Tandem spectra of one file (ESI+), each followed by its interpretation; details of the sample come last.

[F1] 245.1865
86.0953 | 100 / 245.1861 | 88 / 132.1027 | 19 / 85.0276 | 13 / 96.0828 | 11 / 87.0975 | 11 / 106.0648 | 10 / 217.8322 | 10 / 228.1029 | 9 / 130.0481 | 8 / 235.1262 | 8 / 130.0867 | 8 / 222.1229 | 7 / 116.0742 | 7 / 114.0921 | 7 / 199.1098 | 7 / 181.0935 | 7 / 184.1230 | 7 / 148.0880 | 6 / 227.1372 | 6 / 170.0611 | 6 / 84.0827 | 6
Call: Likely formula C12H24N2O3 ([M+H]+, ion C12H25N2O3+). Retention time: 2.1 min.

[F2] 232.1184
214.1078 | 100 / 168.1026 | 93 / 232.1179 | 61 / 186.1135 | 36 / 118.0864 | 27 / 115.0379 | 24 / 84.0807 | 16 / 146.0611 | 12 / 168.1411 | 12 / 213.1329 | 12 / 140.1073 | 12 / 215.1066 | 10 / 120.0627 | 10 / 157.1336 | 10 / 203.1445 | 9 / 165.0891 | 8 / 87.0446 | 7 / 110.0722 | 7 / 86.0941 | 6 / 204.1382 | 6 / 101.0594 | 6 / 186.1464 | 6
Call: Likely formula C10H17NO5 ([M+H]+, ion C10H18NO5+). Retention time: 2.1 min.
Peak formulas, by exact mass: 232.1179: C10H18NO5+ (precursor); 214.1078: C10H16NO4+; 186.1135: C9H16NO3+; 168.1026: C9H14NO2+; 140.1073: C8H14NO+; 118.0864: C5H12NO2+; 101.0594: C5H9O2+; 87.0446: C4H7O2+; 84.0807: C5H10N+

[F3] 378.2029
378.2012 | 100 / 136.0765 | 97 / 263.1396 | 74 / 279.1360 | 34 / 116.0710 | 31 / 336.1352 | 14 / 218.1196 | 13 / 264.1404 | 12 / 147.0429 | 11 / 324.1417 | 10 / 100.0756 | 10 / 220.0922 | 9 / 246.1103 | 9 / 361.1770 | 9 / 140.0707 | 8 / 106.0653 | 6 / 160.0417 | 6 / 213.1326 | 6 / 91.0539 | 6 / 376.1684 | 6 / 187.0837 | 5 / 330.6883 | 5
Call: Tentatively Val-Tyr-Pro, CC(C)C(N)C(=O)NC(Cc1ccc(O)cc1)C(=O)N1CCCC1C(=O)O or a related isomer (C19H27N3O5, [M+H]+). Class: Carboxylic acids and derivatives. Retention time: 2.1 min.
Peak formulas, by exact mass: 378.2012: C19H28N3O5+ (precursor); 361.1770: C19H25N2O5+; 279.1360: C17H17N3O+•; 263.1396: C14H19N2O3+; 220.0922: C7H14N3O5+; 147.0429: C7H5N3O+•; 140.0707: C7H10NO2+; 136.0765: C8H10NO+; 116.0710: C5H10NO2+; 106.0653: C7H8N+; 100.0756: C5H10NO+; 91.0539: C7H7+
Candidates for C19H27N3O5 [M+H]+, with the chance of each: 13% Val-Tyr-Pro, CC(C)C(N)C(=O)NC(Cc1ccc(O)cc1)C(=O)N1CCCC1C(=O)O; 11% NCCCCC(=O)NC(Cc1ccc(O)cc1)C(=O)N1CCCC1C(=O)O (in silico); 7% Tyr-Val-Pro, CC(C)C(NC(=O)C(N)Cc1ccc(O)cc1)C(=O)N1CCCC1C(=O)O; 69% other

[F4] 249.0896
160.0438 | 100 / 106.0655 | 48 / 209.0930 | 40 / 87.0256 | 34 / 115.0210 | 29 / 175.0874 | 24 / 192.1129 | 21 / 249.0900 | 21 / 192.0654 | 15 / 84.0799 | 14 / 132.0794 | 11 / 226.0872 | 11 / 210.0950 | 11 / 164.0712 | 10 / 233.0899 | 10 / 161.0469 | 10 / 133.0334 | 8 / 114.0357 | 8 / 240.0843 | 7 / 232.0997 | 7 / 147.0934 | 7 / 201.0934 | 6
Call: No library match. No formula scored well. By mass alone: 106.0655 C7H8N+, 84.0799 C5H10N+. Retention time: 2.1 min.

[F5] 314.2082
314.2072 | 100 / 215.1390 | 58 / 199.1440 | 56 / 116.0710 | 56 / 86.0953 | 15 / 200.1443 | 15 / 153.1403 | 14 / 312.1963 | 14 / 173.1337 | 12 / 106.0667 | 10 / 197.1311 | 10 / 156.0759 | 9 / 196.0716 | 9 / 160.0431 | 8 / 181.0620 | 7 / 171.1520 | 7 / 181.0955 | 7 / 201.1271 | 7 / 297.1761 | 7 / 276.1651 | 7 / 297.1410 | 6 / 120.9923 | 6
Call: Likely formula C15H27N3O4 ([M+H]+, ion C15H28N3O4+). Retention time: 2.0 min.
Peak formulas, by exact mass: 314.2072: C15H28N3O4+ (precursor); 215.1390: C10H19N2O3+; 201.1271: C14H17O+; 200.1443: C14H18N+; 199.1440: C10H19N2O2+; 156.0759: C6H10N3O2+; 116.0710: C5H10NO2+

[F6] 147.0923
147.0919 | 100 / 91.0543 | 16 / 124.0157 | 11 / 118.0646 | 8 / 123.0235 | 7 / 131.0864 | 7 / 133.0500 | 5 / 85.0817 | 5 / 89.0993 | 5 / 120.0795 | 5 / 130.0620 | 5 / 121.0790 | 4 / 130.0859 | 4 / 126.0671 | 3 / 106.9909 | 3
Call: Tentative composition C9H11N2+. This scan alone may not settle the call. Retention time: 2.1 min.

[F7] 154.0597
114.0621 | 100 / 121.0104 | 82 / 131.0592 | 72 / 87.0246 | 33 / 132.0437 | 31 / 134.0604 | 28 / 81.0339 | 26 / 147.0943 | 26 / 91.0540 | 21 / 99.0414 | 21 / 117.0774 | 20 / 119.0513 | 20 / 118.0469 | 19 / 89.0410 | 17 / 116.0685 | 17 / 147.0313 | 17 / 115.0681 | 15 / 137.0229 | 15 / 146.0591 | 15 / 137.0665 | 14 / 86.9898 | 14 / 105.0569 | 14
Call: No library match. No formula scored well. By mass alone: 81.0339 C5H5O+. Retention time: 2.1 min.

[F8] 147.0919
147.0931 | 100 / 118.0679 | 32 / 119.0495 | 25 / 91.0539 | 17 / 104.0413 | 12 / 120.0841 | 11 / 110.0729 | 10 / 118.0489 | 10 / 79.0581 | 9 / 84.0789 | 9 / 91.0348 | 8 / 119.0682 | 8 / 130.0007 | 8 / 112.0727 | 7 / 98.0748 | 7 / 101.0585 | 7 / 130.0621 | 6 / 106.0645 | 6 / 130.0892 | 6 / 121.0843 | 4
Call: Tentative composition C9H11N2+. Retention time: 2.1 min.

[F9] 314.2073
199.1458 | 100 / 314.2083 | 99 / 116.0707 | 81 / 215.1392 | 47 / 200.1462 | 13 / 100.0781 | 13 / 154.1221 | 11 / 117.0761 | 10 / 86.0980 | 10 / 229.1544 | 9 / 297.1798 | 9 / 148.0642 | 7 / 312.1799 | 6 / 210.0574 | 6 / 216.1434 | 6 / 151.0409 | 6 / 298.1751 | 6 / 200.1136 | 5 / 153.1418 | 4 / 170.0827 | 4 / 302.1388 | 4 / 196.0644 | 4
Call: The ion is C15H28N3O4+. This scan alone may not settle the call. Retention time: 2.0 min.
Peak formulas, by exact mass: 314.2083: C15H28N3O4+ (precursor); 298.1751: C14H24N3O4+; 297.1798: C15H25N2O4+; 229.1544: C11H21N2O3+; 215.1392: C10H19N2O3+; 154.1221: C9H16NO+; 116.0707: C5H10NO2+

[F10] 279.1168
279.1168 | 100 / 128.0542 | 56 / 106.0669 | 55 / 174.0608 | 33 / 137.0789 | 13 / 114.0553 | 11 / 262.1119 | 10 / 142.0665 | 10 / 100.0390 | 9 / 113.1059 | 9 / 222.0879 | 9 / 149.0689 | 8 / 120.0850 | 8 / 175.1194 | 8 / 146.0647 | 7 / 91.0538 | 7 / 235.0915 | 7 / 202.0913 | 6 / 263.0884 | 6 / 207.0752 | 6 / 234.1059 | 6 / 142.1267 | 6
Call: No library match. No formula scored well. By mass alone: 114.0553 C5H8NO2+, 100.0390 C4H6NO2+, 91.0538 C7H7+. Retention time: 2.0 min.

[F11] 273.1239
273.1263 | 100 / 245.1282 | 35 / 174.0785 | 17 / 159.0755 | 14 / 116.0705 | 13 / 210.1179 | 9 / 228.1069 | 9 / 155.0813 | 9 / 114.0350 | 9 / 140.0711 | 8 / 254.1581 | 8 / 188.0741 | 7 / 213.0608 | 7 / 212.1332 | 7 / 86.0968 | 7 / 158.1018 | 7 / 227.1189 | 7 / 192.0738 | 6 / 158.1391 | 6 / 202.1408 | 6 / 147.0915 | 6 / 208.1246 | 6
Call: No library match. Formula candidates: C15H17N2O3+, score 0.86. Top candidate: [M+H]+ of C15H16N2O3. If C15H17N2O3+: fragment formulas: 245.1282 C14H17N2O2+, 227.1189 C14H15N2O+, 159.0755 C6H11N2O3+, 155.0813 C7H11N2O2+, 147.0915 C9H11N2+, 140.0711 C7H10NO2+, 116.0705 C5H10NO2+, 86.0968 C5H12N+. Mass differences fit CO to 245.1282, CH2O2 to 227.1189. Retention time: 2.1 min.

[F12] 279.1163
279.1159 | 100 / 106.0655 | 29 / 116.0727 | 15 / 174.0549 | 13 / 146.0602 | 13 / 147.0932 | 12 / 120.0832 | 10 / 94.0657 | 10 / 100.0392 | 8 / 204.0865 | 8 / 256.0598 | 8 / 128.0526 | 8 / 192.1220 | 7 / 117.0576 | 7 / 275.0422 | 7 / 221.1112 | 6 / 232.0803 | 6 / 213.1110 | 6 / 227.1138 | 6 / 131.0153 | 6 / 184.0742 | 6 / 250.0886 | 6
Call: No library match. No formula scored well. By mass alone: 106.0655 C7H8N+, 100.0392 C4H6NO2+, 94.0657 C6H8N+. Retention time: 2.0 min.

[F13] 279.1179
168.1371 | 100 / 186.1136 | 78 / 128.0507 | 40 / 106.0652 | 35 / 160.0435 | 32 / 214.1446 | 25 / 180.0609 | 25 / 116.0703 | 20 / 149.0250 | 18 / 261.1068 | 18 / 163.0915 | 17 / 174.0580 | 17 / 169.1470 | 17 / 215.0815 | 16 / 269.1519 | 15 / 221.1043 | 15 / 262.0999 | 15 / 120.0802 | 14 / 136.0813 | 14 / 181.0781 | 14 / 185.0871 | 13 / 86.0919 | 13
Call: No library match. No formula scored well. Mass differences fit H2O to 261.1068. By mass alone: 116.0703 C5H10NO2+, 106.0652 C7H8N+. Retention time: 2.1 min.

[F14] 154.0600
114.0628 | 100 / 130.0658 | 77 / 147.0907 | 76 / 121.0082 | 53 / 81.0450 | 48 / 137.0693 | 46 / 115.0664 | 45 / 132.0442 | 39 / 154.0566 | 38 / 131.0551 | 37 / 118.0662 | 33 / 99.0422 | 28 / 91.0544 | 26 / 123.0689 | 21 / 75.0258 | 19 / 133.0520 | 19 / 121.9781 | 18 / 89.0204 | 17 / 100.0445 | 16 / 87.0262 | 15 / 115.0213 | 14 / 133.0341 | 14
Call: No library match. No formula scored well. By mass alone: 81.0450 C4H5N2+. Retention time: 2.0 min.

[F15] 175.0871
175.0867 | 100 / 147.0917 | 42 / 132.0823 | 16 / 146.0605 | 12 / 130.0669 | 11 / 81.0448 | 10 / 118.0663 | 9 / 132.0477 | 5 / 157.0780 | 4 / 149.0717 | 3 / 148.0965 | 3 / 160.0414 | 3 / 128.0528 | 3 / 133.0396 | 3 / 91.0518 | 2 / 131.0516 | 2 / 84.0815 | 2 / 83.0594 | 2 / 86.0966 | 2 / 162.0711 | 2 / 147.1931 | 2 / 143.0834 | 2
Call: Likely formula C10H10N2O ([M+H]+, ion C10H11N2O+). This scan alone may not settle the call. Retention time: 2.1 min.
Peak formulas, by exact mass: 175.0867: C10H11N2O+ (precursor); 149.0717: C8H9N2O+; 147.0917: C9H11N2+; 146.0605: C9H8NO+; 133.0396: C7H5N2O+; 81.0448: C4H5N2+
Candidates for C10H10N2O [M+H]+, with the chance of each: 8% 1,3-dihydro-5-methyl-2h-1,4-benzodiazepen-2-one, CC1=NCC(O)=Nc2ccccc21; 3% edaravone, Cc1cc(=O)n(-c2ccccc2)[nH]1; 3% 5-ethenyl-3,4-dihydro-2H-2,7-naphthyridin-1-one, C=Cc1cncc2c1CCNC2=O; 86% other

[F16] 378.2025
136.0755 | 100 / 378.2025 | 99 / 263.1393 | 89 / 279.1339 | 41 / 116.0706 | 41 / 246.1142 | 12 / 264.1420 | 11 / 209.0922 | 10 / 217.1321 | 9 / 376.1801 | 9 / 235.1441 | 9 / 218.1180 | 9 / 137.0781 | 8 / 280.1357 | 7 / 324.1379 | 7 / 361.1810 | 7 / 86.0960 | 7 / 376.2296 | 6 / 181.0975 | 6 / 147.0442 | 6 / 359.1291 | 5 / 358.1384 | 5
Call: Tentatively Val-Tyr-Pro, CC(C)C(N)C(=O)NC(Cc1ccc(O)cc1)C(=O)N1CCCC1C(=O)O or a related isomer (C19H27N3O5, [M+H]+). Class: Carboxylic acids and derivatives. Retention time: 2.0 min.
Peak formulas, by exact mass: 378.2025: C19H28N3O5+ (precursor); 279.1339: C14H19N2O4+; 263.1393: C14H19N2O3+; 246.1142: C17H14N2+•; 235.1441: C13H19N2O2+; 218.1180: C13H16NO2+; 209.0922: C10H13N2O3+; 181.0975: C9H13N2O2+; 147.0442: C9H7O2+; 136.0755: C8H10NO+; 116.0706: C5H10NO2+; 86.0960: C5H12N+
Candidates for C19H27N3O5 [M+H]+, with the chance of each: 13% Val-Tyr-Pro, CC(C)C(N)C(=O)NC(Cc1ccc(O)cc1)C(=O)N1CCCC1C(=O)O; 4% Tyr-Val-Pro, CC(C)C(NC(=O)C(N)Cc1ccc(O)cc1)C(=O)N1CCCC1C(=O)O; 83% other

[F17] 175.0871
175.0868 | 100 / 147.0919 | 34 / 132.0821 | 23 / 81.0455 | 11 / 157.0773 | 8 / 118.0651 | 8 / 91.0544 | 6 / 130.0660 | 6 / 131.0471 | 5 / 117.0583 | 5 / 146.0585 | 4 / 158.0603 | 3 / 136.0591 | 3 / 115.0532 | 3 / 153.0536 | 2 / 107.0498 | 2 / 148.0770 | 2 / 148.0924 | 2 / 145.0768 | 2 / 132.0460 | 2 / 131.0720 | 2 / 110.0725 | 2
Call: Likely formula C10H10N2O ([M+H]+, ion C10H11N2O+). This scan alone may not settle the call. Retention time: 2.1 min.
Peak formulas, by exact mass: 175.0868: C10H11N2O+ (precursor); 158.0603: C10H8NO+; 147.0919: C9H11N2+; 145.0768: C9H9N2+; 130.0660: C9H8N+; 118.0651: C8H8N+; 107.0498: C7H7O+; 91.0544: C7H7+; 81.0455: C4H5N2+
Candidates for C10H10N2O [M+H]+, with the chance of each: 8% 1,3-dihydro-5-methyl-2h-1,4-benzodiazepen-2-one, CC1=NCC(O)=Nc2ccccc21; 3% edaravone, Cc1cc(=O)n(-c2ccccc2)[nH]1; 3% 5-ethenyl-3,4-dihydro-2H-2,7-naphthyridin-1-one, C=Cc1cncc2c1CCNC2=O; 86% other

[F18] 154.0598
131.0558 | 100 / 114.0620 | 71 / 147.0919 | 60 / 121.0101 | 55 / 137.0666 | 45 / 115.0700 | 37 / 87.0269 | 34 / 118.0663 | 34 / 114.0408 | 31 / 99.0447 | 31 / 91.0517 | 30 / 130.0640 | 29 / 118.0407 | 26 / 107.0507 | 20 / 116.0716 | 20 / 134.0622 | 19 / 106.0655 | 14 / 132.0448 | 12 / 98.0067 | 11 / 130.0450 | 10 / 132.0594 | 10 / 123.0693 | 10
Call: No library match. No formula scored well. By mass alone: 99.0447 C5H7O2+. Retention time: 2.0 min.

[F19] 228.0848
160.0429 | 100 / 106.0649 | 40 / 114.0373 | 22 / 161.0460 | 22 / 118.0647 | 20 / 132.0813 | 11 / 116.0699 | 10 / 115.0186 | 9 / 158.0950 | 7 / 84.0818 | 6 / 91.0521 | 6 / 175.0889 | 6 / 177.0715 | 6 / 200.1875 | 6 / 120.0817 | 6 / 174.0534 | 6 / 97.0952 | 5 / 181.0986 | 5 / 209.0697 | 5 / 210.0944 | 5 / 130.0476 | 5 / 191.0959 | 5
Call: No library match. No formula scored well. By mass alone: 118.0647 C8H8N+, 116.0699 C5H10NO2+, 106.0649 C7H8N+. Retention time: 2.1 min.

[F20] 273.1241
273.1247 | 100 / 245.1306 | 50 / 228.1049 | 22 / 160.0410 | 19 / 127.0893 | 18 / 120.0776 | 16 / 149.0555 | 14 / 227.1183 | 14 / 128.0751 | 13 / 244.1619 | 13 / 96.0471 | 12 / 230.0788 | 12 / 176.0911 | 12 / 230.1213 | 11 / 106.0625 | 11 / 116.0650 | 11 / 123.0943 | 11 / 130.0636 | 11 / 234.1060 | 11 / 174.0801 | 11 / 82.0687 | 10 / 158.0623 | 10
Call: Tentative composition C15H17N2O3+. This scan alone may not settle the call. Retention time: 2.1 min.

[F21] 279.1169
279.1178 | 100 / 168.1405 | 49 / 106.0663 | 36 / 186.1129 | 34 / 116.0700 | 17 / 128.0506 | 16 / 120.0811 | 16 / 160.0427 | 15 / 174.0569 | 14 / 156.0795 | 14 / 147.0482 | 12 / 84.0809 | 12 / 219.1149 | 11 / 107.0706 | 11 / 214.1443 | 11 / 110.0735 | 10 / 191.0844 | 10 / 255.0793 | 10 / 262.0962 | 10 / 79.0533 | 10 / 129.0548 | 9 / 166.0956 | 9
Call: Tentative composition C14H19N2O2S+. The call may need more than this one scan. Retention time: 2.1 min.

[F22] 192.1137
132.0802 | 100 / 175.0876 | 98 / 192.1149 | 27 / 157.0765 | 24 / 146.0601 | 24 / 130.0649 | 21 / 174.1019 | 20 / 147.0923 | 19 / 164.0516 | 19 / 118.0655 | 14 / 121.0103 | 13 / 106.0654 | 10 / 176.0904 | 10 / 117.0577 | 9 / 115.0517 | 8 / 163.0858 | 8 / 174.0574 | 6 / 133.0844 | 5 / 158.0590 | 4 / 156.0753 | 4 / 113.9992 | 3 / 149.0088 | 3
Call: Tentative composition C10H14N3O+. This scan alone may not settle the call. Retention time: 2.0 min.
Peak formulas, by exact mass: 192.1149: C10H14N3O+ (precursor); 175.0876: C10H11N2O+; 174.1019: C10H12N3+; 163.0858: C9H11N2O+; 157.0765: C10H9N2+; 147.0923: C9H11N2+; 146.0601: C9H8NO+; 132.0802: C9H10N+; 130.0649: C9H8N+; 118.0655: C8H8N+; 106.0654: C7H8N+

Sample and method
Organism: Mus musculus
MS platform: maXis
Preparation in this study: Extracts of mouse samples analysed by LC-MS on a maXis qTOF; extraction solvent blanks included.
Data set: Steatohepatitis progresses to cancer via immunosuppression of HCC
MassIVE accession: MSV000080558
